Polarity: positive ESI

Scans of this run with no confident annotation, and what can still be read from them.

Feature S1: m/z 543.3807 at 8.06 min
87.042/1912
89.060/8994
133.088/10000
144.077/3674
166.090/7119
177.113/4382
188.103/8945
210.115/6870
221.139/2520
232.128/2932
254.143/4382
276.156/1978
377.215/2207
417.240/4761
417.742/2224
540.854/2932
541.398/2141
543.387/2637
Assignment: Fragments with one fitting formula: 89.060 C4H9O2+. Often a marker: 89.060 (polyethylene glycol unit); isomers are possible.

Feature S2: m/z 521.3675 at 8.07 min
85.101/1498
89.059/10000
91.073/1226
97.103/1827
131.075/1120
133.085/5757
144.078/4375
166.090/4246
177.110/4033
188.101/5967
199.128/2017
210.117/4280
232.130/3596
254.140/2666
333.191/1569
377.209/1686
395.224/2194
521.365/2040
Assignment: Fragments with one fitting formula: 89.059 C4H9O2+, 85.101 C6H13+. Often a marker: 89.059 (polyethylene glycol unit); isomers are possible.

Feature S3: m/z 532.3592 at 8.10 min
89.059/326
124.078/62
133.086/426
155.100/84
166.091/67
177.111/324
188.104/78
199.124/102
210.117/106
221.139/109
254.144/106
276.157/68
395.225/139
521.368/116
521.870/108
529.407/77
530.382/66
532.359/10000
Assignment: Fragments with one fitting formula: 133.086 C6H13O3+, 89.059 C4H9O2+. Often a marker: 133.086 (polyethylene glycol unit), 89.059 (polyethylene glycol unit); isomers are possible.

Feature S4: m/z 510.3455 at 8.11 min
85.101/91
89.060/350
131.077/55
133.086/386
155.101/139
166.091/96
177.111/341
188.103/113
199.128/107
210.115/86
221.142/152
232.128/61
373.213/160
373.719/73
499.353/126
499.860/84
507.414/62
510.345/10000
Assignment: Tentative composition C25H54NO5P2+. A better scan would help confirm this.

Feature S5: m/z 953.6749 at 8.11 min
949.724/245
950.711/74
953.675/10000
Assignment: Tentative composition C48H98NaO16+. This ion alone may not settle the call.

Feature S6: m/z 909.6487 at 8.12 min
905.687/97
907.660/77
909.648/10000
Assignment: Tentative composition C46H94NaO15+. This ion alone may not settle the call.

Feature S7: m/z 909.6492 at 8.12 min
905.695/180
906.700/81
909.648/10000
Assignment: Tentative composition C46H94NaO15+. This ion alone may not settle the call.

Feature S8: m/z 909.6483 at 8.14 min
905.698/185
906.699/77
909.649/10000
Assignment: Tentative composition C46H94NaO15+. This ion alone may not settle the call.

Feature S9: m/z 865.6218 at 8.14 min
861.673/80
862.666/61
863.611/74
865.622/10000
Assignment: Tentative composition C44H90NaO14+. This ion alone may not settle the call.

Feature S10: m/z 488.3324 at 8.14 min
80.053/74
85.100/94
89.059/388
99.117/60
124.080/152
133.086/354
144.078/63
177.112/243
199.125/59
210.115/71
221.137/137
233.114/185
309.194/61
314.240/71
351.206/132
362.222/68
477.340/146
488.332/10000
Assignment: Fragments with one fitting formula: 133.086 C6H13O3+, 99.117 C7H15+, 89.059 C4H9O2+, 85.100 C6H13+. Often a marker: 133.086 (polyethylene glycol unit), 89.059 (polyethylene glycol unit); isomers are possible.

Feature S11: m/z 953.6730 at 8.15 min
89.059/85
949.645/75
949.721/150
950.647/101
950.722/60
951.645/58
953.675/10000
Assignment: Tentative composition C48H98NaO16+. This ion alone may not settle the call.

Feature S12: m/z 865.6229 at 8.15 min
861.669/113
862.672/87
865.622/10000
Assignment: Tentative composition C44H90NaO14+. This ion alone may not settle the call.

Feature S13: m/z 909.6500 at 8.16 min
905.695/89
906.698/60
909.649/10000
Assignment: Tentative composition C46H94NaO15+. This ion alone may not settle the call.

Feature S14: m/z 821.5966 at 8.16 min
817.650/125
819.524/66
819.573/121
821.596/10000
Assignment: Tentative composition C42H86NaO13+. This ion alone may not settle the call.

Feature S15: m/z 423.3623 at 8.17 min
95.086/1038 C7H11+
109.100/1528 C8H13+
121.101/1548 C9H13+
123.115/815
133.101/826 C10H13+
135.116/1449 C10H15+
137.131/1274 C10H17+
147.118/1083
149.131/739 C11H17+
163.112/894 C11H15O+
175.147/911 C13H19+
217.195/1500 C16H25+
219.174/1993 C15H23O+
259.209/744
327.269/5762
328.274/1641
339.269/1810 C24H35O+
423.363/10000 precursor
Assignment: Ion C30H47O+, likely [M+H]+ of C30H46O; structure open. Estimated probability 0.84.
